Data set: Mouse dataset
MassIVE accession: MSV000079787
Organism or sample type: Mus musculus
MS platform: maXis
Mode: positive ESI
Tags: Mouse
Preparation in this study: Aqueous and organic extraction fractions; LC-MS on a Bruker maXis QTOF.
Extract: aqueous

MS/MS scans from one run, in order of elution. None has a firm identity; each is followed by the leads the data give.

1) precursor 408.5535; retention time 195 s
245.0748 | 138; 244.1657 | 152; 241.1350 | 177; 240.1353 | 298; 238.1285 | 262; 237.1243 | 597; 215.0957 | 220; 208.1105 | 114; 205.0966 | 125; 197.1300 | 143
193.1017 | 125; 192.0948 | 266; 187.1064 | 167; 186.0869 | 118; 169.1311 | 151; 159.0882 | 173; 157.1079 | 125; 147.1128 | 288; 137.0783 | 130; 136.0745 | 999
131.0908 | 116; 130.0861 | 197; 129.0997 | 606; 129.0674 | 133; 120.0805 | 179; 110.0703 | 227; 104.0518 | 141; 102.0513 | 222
Small ions: 120.0805 C8H10N+.

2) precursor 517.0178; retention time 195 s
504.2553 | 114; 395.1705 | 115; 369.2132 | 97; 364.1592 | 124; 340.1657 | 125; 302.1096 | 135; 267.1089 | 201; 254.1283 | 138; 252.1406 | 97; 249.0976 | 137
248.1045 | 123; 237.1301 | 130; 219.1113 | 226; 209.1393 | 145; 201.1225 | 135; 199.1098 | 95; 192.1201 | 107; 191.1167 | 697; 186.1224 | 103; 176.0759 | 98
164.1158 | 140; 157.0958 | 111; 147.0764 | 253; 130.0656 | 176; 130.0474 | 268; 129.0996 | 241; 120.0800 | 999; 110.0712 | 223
Small ions: 130.0656 C9H8N+, 120.0800 C8H10N+.

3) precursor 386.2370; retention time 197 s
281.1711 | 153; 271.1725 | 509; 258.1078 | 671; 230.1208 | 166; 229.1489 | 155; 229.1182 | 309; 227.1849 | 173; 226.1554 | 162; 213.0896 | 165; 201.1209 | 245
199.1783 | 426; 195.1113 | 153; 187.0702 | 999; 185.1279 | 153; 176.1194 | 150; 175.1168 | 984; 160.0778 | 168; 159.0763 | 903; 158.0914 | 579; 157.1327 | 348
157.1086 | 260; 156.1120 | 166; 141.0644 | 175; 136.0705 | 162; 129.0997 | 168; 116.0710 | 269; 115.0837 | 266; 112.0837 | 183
Ion formula probably C16H36NO9+. This spectrum alone may not be enough to confirm it. Much of the strong signal is not assigned to this ion.

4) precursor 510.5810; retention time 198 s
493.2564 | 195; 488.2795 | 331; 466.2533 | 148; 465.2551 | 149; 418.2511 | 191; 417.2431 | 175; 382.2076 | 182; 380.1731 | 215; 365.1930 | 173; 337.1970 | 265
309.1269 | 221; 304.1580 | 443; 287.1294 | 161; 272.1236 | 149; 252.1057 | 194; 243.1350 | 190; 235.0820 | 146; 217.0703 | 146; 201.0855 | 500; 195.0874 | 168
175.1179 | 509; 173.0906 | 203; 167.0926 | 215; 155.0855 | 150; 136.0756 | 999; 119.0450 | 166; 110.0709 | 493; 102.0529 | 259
Small ions: 155.0855 C12H11+.

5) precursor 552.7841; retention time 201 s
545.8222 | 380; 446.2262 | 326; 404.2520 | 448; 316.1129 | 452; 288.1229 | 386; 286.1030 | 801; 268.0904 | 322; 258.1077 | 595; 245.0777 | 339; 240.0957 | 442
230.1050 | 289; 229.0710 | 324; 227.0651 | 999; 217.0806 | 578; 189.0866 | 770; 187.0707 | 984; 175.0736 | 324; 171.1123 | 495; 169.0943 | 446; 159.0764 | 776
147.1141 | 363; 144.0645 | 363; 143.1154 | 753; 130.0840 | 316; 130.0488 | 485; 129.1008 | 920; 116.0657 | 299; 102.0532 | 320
Small ions: 144.0645 C6H10NO3+.

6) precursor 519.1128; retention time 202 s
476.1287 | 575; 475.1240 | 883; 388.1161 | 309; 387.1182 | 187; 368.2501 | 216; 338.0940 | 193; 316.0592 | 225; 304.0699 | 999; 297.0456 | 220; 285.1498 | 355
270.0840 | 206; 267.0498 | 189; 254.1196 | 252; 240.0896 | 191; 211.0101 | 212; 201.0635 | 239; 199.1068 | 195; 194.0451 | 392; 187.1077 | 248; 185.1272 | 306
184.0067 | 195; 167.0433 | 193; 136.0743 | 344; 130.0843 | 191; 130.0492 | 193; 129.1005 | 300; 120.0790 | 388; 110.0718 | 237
Precursor loses CO2 to 475.1240. Small ions: 130.0492 C5H8NO3+.

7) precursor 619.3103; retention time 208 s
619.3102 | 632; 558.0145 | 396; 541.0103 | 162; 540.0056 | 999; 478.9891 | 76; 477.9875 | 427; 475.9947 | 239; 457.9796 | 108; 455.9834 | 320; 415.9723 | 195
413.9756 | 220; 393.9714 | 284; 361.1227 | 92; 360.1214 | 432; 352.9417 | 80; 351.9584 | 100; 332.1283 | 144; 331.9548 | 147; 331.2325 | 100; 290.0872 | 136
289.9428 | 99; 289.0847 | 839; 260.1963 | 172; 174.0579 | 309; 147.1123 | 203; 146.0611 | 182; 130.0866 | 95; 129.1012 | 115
Likely formula C26H46N6O9S ([M+H]+, ion C26H47N6O9S+). Much of the strong signal is not assigned to this ion.

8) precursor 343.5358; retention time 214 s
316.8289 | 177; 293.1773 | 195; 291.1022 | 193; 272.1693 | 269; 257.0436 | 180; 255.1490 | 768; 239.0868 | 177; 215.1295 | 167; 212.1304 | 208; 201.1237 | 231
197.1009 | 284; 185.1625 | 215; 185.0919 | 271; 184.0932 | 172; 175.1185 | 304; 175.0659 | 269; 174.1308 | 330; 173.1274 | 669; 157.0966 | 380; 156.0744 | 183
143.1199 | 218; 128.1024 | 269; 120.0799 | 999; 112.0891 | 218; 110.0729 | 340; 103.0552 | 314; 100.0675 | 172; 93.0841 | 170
Small ions: 120.0799 C8H10N+.

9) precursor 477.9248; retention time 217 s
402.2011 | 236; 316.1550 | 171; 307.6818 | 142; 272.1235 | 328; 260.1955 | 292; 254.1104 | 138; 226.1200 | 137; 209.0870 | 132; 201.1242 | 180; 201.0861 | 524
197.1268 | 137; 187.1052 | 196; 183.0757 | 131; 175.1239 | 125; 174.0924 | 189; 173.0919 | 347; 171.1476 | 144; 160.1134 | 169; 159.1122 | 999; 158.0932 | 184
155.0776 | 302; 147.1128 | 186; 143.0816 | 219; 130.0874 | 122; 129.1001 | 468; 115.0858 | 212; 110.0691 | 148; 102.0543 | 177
Small ions: 115.0858 C5H11N2O+, 102.0543 C4H8NO2+.

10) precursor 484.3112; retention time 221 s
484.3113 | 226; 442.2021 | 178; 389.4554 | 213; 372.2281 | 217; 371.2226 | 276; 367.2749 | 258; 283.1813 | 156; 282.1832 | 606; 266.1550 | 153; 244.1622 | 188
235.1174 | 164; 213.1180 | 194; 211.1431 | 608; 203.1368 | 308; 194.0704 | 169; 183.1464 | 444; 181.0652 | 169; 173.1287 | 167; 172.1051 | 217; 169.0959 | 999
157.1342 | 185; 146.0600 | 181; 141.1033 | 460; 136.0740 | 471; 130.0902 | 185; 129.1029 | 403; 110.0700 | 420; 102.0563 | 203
Likely formula C23H41N5O6 ([M+H]+, ion C23H42N5O6+). A better scan would help confirm this.
Peaks:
484.3113 = precursor
372.2281 = C21H30N3O3+
282.1832 = C16H26O4+•
266.1550 = C18H20NO+
213.1180 = C5H17N4O5+
211.1431 = C11H19N2O2+
194.0704 = C12H8N3+
181.0652 = C13H9O+
173.1287 = C8H17N2O2+
169.0959 = C8H13N2O2+
146.0600 = C9H8NO+
110.0700 = C5H8N3+

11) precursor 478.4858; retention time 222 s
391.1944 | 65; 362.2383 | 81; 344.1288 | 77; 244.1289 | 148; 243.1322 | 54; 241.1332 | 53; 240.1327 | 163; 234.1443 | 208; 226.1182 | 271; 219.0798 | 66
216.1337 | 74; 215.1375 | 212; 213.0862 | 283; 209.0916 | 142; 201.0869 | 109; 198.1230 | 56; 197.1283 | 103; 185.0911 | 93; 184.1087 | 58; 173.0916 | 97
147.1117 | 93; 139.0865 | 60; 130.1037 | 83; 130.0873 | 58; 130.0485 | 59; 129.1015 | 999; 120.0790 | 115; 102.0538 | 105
Small ions: 147.1117 C6H15N2O2+, 102.0538 C4H8NO2+.

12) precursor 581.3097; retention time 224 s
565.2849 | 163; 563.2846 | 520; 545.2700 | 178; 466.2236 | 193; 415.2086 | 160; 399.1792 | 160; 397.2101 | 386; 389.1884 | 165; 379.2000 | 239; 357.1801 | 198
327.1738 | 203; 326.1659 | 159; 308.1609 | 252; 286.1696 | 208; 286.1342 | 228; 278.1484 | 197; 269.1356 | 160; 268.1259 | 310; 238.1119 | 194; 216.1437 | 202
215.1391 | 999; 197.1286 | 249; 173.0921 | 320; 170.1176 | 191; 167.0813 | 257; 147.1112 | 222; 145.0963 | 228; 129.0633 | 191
Small ions: 170.1176 C9H16NO2+, 147.1112 C6H15N2O2+, 145.0963 C6H13N2O2+.

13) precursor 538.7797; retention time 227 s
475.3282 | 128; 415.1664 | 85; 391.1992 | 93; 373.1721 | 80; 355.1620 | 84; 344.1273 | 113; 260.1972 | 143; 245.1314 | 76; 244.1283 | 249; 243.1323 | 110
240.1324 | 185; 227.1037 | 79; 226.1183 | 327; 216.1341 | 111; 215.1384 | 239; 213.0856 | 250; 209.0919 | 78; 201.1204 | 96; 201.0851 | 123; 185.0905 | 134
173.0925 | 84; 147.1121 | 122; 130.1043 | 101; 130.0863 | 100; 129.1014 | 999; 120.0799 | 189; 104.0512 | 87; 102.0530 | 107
Small ions: 130.0863 C6H12NO2+, 120.0799 C8H10N+.

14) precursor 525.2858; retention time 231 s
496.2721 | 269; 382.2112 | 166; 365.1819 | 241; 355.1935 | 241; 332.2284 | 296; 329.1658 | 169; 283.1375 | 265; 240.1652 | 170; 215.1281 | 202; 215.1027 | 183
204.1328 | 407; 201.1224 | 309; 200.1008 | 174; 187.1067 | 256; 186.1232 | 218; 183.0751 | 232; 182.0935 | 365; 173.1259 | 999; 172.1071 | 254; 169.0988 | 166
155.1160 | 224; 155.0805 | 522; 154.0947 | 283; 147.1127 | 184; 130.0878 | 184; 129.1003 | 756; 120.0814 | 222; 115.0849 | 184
Small ions: 120.0814 C8H10N+, 115.0849 C5H11N2O+.

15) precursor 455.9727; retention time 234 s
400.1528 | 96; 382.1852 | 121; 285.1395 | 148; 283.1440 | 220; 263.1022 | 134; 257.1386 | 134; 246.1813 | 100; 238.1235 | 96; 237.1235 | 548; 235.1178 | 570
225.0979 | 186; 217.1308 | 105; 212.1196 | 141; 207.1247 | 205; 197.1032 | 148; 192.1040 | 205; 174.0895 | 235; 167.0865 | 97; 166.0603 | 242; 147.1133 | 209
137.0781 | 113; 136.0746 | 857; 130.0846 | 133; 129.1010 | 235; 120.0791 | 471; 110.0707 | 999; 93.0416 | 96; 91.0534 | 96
Small ions: 91.0534 C7H7+.

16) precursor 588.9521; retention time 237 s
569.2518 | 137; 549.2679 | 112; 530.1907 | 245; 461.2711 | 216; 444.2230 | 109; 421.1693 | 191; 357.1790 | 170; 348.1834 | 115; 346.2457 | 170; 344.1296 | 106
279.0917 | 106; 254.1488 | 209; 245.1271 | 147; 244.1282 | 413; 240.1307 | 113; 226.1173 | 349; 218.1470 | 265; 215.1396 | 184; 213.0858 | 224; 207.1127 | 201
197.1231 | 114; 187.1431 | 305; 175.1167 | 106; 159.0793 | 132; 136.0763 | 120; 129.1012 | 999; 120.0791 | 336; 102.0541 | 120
Small ions: 136.0763 C8H10NO+, 102.0541 C4H8NO2+.

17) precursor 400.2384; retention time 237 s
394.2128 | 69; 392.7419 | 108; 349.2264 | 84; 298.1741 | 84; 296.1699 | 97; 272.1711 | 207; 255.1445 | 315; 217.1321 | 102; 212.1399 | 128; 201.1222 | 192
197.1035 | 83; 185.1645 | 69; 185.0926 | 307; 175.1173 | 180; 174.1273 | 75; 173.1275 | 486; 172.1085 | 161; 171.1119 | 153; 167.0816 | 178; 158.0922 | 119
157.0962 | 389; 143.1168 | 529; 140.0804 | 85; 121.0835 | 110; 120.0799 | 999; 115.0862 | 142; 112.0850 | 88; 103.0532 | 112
Small ions: 174.1273 C12H16N+, 120.0799 C8H10N+, 115.0862 C5H11N2O+.

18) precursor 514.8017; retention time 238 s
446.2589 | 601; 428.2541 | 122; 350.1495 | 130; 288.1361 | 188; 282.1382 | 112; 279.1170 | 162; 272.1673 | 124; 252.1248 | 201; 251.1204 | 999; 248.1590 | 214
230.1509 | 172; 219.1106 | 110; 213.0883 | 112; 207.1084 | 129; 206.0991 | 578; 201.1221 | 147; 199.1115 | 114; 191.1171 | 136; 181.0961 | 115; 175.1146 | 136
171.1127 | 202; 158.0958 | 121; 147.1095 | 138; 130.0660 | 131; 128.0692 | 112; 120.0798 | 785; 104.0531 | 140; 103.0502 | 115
Small ions: 158.0958 C11H12N+.

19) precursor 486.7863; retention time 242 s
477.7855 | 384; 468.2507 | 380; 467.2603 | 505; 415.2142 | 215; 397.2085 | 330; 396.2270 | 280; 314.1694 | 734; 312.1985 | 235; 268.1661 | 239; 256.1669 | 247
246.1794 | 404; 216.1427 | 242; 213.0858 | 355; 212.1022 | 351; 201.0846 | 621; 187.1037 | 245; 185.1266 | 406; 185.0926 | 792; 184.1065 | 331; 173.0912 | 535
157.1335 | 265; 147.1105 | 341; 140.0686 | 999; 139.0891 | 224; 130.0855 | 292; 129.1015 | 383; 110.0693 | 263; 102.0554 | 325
Small ions: 157.1335 C8H17N2O+, 102.0554 C4H8NO2+.
